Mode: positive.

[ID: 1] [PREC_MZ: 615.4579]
81.0699 = 1 "C6H9+" / 99.0436 = 1 "C5H7O2+" / 119.0853 = 23 "C9H11+" / 120.0885 = 6 / 133.0646 = 1 "C9H9O+" / 317.2079 = 1 "C18H30NaO3+" / 319.2223 = 1 "C18H32NaO3+" / 335.2186 = 6 "C18H32NaO4+" / 337.2335 = 11 "C18H34NaO4+" / 615.4583 = 100 "precursor"
//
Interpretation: Ion C36H64NaO6+, likely [M+Na]+ of C36H64O6; structure open. RT 425 s.

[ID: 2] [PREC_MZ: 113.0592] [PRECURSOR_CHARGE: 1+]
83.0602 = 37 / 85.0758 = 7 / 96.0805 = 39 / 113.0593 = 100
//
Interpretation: Ion C6H9O2+, likely [M+H]+ of C6H8O2; structure open. RT 426 s.

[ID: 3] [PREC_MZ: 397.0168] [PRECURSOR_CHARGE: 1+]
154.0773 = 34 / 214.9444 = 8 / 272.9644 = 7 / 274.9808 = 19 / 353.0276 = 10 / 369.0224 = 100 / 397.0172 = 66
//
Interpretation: Mass differences fit CO to 369.0224. Candidate ion formulas, none certain: C19H14BrN2O3+ (score 0.29, explains 95%). RT 427 s.

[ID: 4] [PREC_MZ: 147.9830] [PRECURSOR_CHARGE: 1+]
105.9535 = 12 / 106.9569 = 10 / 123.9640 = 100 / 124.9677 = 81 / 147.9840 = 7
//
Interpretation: Reads as inorganic or metal-containing ion. RT 428 s.

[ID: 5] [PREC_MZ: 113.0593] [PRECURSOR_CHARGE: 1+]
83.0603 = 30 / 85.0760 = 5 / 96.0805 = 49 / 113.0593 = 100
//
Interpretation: Ion C6H9O2+, likely [M+H]+ of C6H8O2; structure open. RT 432 s.

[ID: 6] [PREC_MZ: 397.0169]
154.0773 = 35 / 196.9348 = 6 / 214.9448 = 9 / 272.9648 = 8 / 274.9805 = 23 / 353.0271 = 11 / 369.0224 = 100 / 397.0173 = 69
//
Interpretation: Mass differences fit CO to 369.0224, CO2 to 353.0271. Candidate ion formulas, none certain: C19H14BrN2O3+ (score 0.32, explains 95%). RT 433 s.

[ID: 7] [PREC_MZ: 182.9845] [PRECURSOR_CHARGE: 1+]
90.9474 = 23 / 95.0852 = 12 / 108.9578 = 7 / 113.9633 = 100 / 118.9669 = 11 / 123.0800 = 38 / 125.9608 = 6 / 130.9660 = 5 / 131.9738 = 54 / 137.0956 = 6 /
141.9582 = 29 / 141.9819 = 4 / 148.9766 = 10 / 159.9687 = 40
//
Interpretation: Reads as inorganic or metal-containing ion. RT 435 s.

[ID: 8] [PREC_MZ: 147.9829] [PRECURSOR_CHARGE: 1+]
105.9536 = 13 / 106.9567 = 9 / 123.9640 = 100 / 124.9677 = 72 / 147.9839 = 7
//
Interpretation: Reads as inorganic or metal-containing ion. RT 435 s.

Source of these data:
Sample origin: Homo sapiens
Acquired on: Q Exactive
Preparation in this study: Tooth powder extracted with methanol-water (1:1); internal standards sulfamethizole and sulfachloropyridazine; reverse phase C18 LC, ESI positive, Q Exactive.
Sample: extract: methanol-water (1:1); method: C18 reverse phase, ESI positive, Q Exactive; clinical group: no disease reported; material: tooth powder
Dataset: phase2 1000 teeth
Tags: Teeth, Stains
Accession: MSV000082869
